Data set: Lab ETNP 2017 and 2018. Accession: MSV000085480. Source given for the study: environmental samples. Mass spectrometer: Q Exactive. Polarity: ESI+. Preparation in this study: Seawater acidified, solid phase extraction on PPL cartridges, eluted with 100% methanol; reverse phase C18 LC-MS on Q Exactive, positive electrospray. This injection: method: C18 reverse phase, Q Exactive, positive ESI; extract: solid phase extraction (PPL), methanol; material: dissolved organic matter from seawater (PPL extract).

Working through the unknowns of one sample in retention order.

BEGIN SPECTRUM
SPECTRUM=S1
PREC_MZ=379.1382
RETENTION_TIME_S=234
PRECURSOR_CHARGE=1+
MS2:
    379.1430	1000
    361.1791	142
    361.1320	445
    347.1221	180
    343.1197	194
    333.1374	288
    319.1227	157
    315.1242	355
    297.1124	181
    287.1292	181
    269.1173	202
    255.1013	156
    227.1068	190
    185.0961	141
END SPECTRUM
No confident match or formula.

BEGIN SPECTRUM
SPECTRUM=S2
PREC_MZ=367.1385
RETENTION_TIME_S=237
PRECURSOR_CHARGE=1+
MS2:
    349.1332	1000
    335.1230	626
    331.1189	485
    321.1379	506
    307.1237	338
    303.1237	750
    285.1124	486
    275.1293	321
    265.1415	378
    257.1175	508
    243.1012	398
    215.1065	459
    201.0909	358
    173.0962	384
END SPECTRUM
Precursor loses CH2O2 + H2O to 303.1237.

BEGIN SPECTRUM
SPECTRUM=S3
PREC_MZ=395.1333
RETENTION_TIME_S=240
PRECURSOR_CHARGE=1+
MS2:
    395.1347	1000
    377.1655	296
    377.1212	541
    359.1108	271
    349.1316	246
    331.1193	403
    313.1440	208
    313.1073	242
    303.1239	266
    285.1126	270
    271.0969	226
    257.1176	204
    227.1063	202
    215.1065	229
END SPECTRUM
Ion C19H23O9+, likely [M+H]+ of C19H22O9; structure open.

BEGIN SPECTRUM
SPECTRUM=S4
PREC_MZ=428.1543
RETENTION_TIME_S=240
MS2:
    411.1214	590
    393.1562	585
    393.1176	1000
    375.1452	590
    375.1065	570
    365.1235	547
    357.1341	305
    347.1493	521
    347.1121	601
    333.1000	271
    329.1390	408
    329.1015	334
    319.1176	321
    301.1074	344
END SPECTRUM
Ion C19H26NO10+, likely [M+NH4]+ of C19H22O10; structure open.
Assigned peaks: 393.1176 C19H21O9+ (H2O + NH3 lost); 375.1065 C19H19O8+ (2 H2O + NH3 lost); 365.1235 C18H21O8+ (CH5NO2 lost); 347.1121 C18H19O7+ (CH7NO3 lost); 329.1015 C18H17O6+ (CH9NO4 lost); 319.1176 C17H19O6+; 301.1074 C17H17O5+

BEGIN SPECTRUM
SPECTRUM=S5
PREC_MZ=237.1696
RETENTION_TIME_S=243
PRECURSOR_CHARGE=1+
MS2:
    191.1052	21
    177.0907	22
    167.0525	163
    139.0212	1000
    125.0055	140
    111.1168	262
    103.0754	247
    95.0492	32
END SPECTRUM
Ion formula C11H25O5+; adduct and structure open. This scan alone may not settle the call. Some main peaks are unassigned, so the spectrum may be mixed.

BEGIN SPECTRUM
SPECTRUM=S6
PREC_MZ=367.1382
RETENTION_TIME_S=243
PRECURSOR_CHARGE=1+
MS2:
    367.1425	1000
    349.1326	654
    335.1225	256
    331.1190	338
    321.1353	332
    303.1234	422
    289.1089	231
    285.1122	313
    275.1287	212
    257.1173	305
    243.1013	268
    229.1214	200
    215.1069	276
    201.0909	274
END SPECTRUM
Precursor loses CH2O2 + H2O to 303.1234.

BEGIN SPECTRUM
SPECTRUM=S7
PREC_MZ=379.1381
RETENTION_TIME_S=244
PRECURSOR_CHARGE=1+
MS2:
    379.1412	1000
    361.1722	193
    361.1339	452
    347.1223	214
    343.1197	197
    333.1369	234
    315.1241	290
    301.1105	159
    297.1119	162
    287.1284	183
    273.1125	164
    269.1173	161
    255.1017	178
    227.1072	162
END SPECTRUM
Unknown.

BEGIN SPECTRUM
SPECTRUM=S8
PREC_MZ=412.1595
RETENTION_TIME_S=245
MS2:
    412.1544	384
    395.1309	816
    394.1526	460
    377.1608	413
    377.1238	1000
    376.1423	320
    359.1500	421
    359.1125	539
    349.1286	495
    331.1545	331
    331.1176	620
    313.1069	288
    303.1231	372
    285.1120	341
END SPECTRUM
Ion C19H26NO9+, likely [M+NH4]+ of C19H22O9; structure open.
Assigned peaks: 377.1238 C19H21O8+ (H2O + NH3 lost); 359.1125 C19H19O7+ (2 H2O + NH3 lost); 349.1286 C18H21O7+ (CH5NO2 lost); 331.1176 C18H19O6+ (CH7NO3 lost); 313.1069 C18H17O5+ (CH9NO4 lost); 303.1231 C17H19O5+; 285.1120 C17H17O4+

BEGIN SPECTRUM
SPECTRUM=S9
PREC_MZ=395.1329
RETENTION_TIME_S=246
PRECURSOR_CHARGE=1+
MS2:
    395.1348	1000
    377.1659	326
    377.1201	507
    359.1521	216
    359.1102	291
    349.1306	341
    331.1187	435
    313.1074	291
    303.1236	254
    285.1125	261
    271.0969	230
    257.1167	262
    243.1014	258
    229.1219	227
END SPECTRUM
Ion C19H23O9+, likely [M+H]+ of C19H22O9; structure open.
Assigned peaks: 395.1348 C19H23O9+ precursor; 313.1074 C18H17O5+ (CH6O4 lost); 303.1236 C17H19O5+ (C2H4O4 lost); 285.1125 C17H17O4+; 271.0969 C16H15O4+; 257.1167 C16H17O3+; 243.1014 C15H15O3+; 229.1219 C15H17O2+

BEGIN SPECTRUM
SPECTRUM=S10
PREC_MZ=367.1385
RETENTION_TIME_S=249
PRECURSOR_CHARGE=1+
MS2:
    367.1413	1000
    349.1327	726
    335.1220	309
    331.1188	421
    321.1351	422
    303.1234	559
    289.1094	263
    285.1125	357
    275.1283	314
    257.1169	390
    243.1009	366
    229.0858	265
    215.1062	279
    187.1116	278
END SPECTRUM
Precursor loses CH2O2 + H2O to 303.1234.

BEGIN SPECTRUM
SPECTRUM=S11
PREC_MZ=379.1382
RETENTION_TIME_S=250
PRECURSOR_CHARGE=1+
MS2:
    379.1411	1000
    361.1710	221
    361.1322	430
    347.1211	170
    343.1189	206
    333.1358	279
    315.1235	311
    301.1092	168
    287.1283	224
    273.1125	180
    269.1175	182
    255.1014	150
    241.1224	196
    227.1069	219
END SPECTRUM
Precursor loses CH2O2 + H2O to 315.1235.

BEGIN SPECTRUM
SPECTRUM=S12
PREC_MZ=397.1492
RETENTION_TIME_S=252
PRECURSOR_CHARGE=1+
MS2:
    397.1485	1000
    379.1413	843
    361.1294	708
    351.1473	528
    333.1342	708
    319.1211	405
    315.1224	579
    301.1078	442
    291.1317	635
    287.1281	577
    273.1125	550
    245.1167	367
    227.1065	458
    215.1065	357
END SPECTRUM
Ion C19H25O9+, likely [M+H]+ of C19H24O9; structure open.
Assigned peaks: 397.1485 C19H25O9+ precursor; 315.1224 C18H19O5+ (CH6O4 lost); 301.1078 C17H17O5+ (C2H8O4 lost); 287.1281 C17H19O4+; 273.1125 C16H17O4+; 245.1167 C15H17O3+; 227.1065 C15H15O2+; 215.1065 C14H15O2+

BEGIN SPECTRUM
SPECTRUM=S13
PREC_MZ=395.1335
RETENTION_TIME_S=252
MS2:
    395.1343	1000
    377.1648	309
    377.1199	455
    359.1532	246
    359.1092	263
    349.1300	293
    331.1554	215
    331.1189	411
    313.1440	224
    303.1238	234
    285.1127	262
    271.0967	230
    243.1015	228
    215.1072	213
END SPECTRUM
Ion C19H23O9+, likely [M+H]+ of C19H22O9; structure open.

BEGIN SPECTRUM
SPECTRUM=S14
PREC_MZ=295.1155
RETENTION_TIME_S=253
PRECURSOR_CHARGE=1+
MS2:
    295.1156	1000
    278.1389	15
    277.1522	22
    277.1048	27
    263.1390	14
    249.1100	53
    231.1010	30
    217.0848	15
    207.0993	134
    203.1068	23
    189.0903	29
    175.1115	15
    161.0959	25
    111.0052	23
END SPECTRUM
Tentative composition C13H20NaO6+.
Assigned peaks: 295.1156 C13H20NaO6+ precursor; 277.1048 C13H18NaO5+ (H2O lost); 249.1100 C12H18NaO4+ (CH2O2 lost); 207.0993 C10H16NaO3+ (C3H4O3 lost); 203.1068 C13H15O2+ (H5NaO4 lost); 189.0903 C12H13O2+; 175.1115 C12H15O+; 161.0959 C11H13O+; 111.0052 C3H4NaO3+

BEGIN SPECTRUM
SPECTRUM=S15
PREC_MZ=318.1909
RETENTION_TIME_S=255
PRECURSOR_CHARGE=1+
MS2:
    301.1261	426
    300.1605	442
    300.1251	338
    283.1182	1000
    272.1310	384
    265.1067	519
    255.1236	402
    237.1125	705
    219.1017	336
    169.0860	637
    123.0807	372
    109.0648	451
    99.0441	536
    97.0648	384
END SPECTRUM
Tentative composition C15H28NO6+.
Assigned peaks: 255.1236 C13H19O5+ (C2H9NO lost); 237.1125 C13H17O4+ (C2H11NO2 lost); 219.1017 C13H15O3+ (C2H13NO3 lost); 169.0860 C9H13O3+; 123.0807 C8H11O+; 109.0648 C7H9O+; 99.0441 C5H7O2+; 97.0648 C6H9O+

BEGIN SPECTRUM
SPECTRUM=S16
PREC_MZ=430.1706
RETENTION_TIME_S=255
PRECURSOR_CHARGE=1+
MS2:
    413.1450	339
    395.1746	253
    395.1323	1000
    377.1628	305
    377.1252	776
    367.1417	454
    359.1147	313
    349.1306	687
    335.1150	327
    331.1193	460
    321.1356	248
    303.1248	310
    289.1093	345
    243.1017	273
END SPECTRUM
Ion formula C19H28NO10+; adduct and structure open. This scan alone may not settle the call.

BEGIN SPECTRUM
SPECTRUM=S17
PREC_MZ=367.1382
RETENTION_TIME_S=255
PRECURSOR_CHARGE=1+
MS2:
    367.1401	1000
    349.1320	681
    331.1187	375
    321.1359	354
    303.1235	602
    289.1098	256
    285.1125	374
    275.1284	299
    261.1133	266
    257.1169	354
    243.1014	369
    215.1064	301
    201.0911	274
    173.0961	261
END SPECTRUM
Ion C18H23O8+, likely [M+H]+ of C18H22O8; structure open.
Assigned peaks: 367.1401 C18H23O8+ precursor; 303.1235 C17H19O5+ (CH2O2 + H2O lost); 285.1125 C17H17O4+ (CH6O4 lost); 275.1284 C16H19O4+ (C2H4O4 lost); 257.1169 C16H17O3+; 243.1014 C15H15O3+; 215.1064 C14H15O2+; 201.0911 C13H13O2+; 173.0961 C12H13O+

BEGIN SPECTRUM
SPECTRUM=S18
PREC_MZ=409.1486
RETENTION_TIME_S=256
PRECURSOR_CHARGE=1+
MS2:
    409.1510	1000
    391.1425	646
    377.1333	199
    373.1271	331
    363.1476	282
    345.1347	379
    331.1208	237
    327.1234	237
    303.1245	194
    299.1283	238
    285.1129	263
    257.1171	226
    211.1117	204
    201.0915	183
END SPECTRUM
Ion formula C20H25O9+; adduct and structure open.
Assigned peaks: 409.1510 C20H25O9+ precursor; 373.1271 C20H21O7+ (2 H2O lost); 327.1234 C19H19O5+ (CH6O4 lost); 299.1283 C18H19O4+; 285.1129 C17H17O4+; 257.1171 C16H17O3+; 211.1117 C15H15O+; 201.0915 C13H13O2+

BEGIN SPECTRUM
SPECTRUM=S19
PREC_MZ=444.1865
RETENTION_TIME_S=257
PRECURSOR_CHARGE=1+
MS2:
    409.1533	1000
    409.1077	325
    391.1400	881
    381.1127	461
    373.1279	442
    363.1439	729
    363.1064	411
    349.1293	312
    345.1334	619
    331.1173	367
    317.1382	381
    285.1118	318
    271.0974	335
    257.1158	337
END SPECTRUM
Ion C20H30NO10+, likely [M+NH4]+ of C20H26O10; structure open.
Assigned peaks: 373.1279 C20H21O7+ (H9NO3 lost); 363.1439 C19H23O7+ (CH7NO3 lost); 363.1064 C18H19O8+ (C2H11NO2 lost); 345.1334 C19H21O6+ (CH9NO4 lost); 331.1173 C18H19O6+; 317.1382 C18H21O5+; 285.1118 C17H17O4+

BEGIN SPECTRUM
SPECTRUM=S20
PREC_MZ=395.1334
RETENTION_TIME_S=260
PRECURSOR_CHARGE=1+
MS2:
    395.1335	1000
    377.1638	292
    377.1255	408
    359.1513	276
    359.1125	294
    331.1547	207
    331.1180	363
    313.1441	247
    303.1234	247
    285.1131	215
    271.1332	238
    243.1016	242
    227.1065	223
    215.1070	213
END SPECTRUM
Ion C19H23O9+, likely [M+H]+ of C19H22O9; structure open.
Assigned peaks: 395.1335 C19H23O9+ precursor; 359.1125 C19H19O7+ (2 H2O lost); 331.1180 C18H19O6+ (CH2O2 + H2O lost); 303.1234 C17H19O5+ (C2H4O4 lost); 271.1332 C17H19O3+; 243.1016 C15H15O3+; 227.1065 C15H15O2+; 215.1070 C14H15O2+

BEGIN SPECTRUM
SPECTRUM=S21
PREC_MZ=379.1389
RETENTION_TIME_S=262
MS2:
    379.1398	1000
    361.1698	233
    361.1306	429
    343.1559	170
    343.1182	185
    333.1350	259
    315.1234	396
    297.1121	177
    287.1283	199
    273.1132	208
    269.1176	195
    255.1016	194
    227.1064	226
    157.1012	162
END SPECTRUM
Ion formula C19H23O8+; adduct and structure open.
Assigned peaks: 379.1398 C19H23O8+ precursor; 343.1182 C19H19O6+ (2 H2O lost); 315.1234 C18H19O5+ (CH2O2 + H2O lost); 297.1121 C18H17O4+ (CH6O4 lost); 287.1283 C17H19O4+ (C2H4O4 lost); 269.1176 C17H17O3+; 255.1016 C16H15O3+; 227.1064 C15H15O2+; 157.1012 C12H13+

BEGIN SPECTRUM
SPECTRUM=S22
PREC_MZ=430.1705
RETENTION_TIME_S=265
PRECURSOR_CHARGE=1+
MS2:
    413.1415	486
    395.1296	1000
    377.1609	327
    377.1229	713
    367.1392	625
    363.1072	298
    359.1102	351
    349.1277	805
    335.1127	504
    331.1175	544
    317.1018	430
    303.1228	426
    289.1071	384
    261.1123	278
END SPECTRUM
Ion C19H28NO10+, likely [M+NH4]+ of C19H24O10; structure open.
Assigned peaks: 377.1229 C19H21O8+ (2 H2O + NH3 lost); 367.1392 C18H23O8+ (CH5NO2 lost); 363.1072 C18H19O8+ (CH9NO2 lost); 349.1277 C18H21O7+ (CH7NO3 lost); 335.1127 C17H19O7+ (C2H9NO3 lost); 331.1175 C18H19O6+ (CH9NO4 lost); 317.1018 C17H17O6+; 303.1228 C17H19O5+; 289.1071 C16H17O5+; 261.1123 C15H17O4+

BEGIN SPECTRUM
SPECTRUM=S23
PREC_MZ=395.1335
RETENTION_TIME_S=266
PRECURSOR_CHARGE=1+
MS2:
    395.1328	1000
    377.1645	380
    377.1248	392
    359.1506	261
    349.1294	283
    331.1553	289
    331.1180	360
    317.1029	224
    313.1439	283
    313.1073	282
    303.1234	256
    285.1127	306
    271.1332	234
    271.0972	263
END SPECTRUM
Ion C19H23O9+, likely [M+H]+ of C19H22O9; structure open.
Assigned peaks: 395.1328 C19H23O9+ precursor; 331.1180 C18H19O6+ (CH2O2 + H2O lost); 317.1029 C17H17O6+ (C2H6O3 lost); 313.1073 C18H17O5+ (CH6O4 lost); 303.1234 C17H19O5+ (C2H4O4 lost); 285.1127 C17H17O4+; 271.1332 C17H19O3+; 271.0972 C16H15O4+

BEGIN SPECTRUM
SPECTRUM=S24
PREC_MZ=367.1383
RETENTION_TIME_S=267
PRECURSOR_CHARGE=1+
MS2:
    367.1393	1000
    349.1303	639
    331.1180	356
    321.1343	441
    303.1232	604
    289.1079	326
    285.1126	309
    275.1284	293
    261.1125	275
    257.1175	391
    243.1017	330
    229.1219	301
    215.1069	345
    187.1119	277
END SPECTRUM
Ion C18H23O8+, likely [M+H]+ of C18H22O8; structure open.
Assigned peaks: 367.1393 C18H23O8+ precursor; 331.1180 C18H19O6+ (2 H2O lost); 303.1232 C17H19O5+ (CH2O2 + H2O lost); 289.1079 C16H17O5+ (C2H6O3 lost); 285.1126 C17H17O4+ (CH6O4 lost); 275.1284 C16H19O4+ (C2H4O4 lost); 261.1125 C15H17O4+; 257.1175 C16H17O3+; 243.1017 C15H15O3+; 229.1219 C15H17O2+; 215.1069 C14H15O2+; 187.1119 C13H15O+

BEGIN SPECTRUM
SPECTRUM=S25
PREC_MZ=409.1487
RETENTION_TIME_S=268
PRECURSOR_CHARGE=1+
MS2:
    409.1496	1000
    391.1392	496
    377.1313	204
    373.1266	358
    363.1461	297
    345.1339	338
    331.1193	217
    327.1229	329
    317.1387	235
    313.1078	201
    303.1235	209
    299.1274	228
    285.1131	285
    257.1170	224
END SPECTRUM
Tentatively Eurycomanone, C=C1C(O)C2(O)OCC34C(CC5C(C)=CC(=O)C(O)C5(C)C23)OC(=O)C(O)C14O or a related isomer (C20H24O9, [M+H]+).
Assigned peaks: 409.1496 C20H25O9+ precursor; 391.1392 C20H23O8+ (H2O lost); 345.1339 C19H21O6+ (CH2O2 + H2O lost); 327.1229 C19H19O5+ (CH6O4 lost); 317.1387 C18H21O5+ (C2H4O4 lost); 313.1078 C18H17O5+ (C2H8O4 lost); 303.1235 C17H19O5+; 299.1274 C18H19O4+; 257.1170 C16H17O3+
Ranked candidates for C20H24O9 [M+H]+: Eurycomanone, C=C1C(O)C2(O)OCC34C(CC5C(C)=CC(=O)C(O)C5(C)C23)OC(=O)C(O)C14O, p=0.19; CC1C(=O)OC2C(O)C34C5CC(C(C)(C)C)C36CC(=O)OC6OC4(C(=O)O5)C12O, p=0.09; CC1=CC(=O)C(O)C2(C)C1CC1OC(=O)C(O)C3(O)C(C)C4(O)C(=O)OCC13C42, p=0.07; something else, p=0.65

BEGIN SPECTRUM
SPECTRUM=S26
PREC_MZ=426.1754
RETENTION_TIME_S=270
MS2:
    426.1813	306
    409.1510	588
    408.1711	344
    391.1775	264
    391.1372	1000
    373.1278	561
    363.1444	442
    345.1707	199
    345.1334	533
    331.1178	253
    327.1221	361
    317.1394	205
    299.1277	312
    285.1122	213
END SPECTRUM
Ion C20H28NO9+, likely [M+NH4]+ of C20H24O9; structure open.
Assigned peaks: 373.1278 C20H21O7+ (2 H2O + NH3 lost); 363.1444 C19H23O7+ (CH5NO2 lost); 345.1334 C19H21O6+ (CH7NO3 lost); 331.1178 C18H19O6+ (C2H9NO3 lost); 327.1221 C19H19O5+ (CH9NO4 lost); 299.1277 C18H19O4+; 285.1122 C17H17O4+

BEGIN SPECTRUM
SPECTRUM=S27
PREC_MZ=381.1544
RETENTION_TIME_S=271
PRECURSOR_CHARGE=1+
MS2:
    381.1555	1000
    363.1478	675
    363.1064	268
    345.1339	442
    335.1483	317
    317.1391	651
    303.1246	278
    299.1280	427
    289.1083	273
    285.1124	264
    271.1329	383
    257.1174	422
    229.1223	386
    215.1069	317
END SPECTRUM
Ion C19H25O8+, likely [M+H]+ of C19H24O8; structure open.
Assigned peaks: 381.1555 C19H25O8+ precursor; 345.1339 C19H21O6+ (2 H2O lost); 335.1483 C18H23O6+ (CH2O2 lost); 317.1391 C18H21O5+ (CH2O2 + H2O lost); 299.1280 C18H19O4+ (CH6O4 lost); 285.1124 C17H17O4+ (C2H8O4 lost); 271.1329 C17H19O3+; 257.1174 C16H17O3+; 229.1223 C15H17O2+; 215.1069 C14H15O2+

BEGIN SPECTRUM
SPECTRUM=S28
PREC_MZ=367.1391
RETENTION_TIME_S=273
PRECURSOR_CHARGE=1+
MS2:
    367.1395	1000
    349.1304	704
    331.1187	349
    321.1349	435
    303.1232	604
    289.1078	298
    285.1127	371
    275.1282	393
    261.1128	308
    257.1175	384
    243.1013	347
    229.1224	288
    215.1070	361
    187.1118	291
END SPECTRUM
Ion C18H23O8+, likely [M+H]+ of C18H22O8; structure open.
Assigned peaks: 367.1395 C18H23O8+ precursor; 303.1232 C17H19O5+ (CH2O2 + H2O lost); 289.1078 C16H17O5+ (C2H6O3 lost); 285.1127 C17H17O4+ (CH6O4 lost); 275.1282 C16H19O4+ (C2H4O4 lost); 261.1128 C15H17O4+; 257.1175 C16H17O3+; 243.1013 C15H15O3+; 229.1224 C15H17O2+; 215.1070 C14H15O2+; 187.1118 C13H15O+

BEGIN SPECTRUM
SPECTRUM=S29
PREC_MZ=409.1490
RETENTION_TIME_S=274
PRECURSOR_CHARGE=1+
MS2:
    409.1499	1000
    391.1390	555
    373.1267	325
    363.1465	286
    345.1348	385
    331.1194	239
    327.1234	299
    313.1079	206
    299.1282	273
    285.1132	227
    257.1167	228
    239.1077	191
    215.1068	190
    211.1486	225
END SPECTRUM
Tentatively Eurycomanone, C=C1C(O)C2(O)OCC34C(CC5C(C)=CC(=O)C(O)C5(C)C23)OC(=O)C(O)C14O or a related isomer (C20H24O9, [M+H]+).
Assigned peaks: 409.1499 C20H25O9+ precursor; 391.1390 C20H23O8+ (H2O lost); 327.1234 C19H19O5+ (CH6O4 lost); 313.1079 C18H17O5+ (C2H8O4 lost); 299.1282 C18H19O4+; 257.1167 C16H17O3+; 215.1068 C14H15O2+; 211.1486 C16H19+
Ranked candidates for C20H24O9 [M+H]+: Eurycomanone, C=C1C(O)C2(O)OCC34C(CC5C(C)=CC(=O)C(O)C5(C)C23)OC(=O)C(O)C14O, p=0.19; CC1C(=O)OC2C(O)C34C5CC(C(C)(C)C)C36CC(=O)OC6OC4(C(=O)O5)C12O, p=0.09; CC1=CC(=O)C(O)C2(C)C1CC1OC(=O)C(O)C3(O)C(C)C4(O)C(=O)OCC13C42, p=0.07; something else, p=0.65
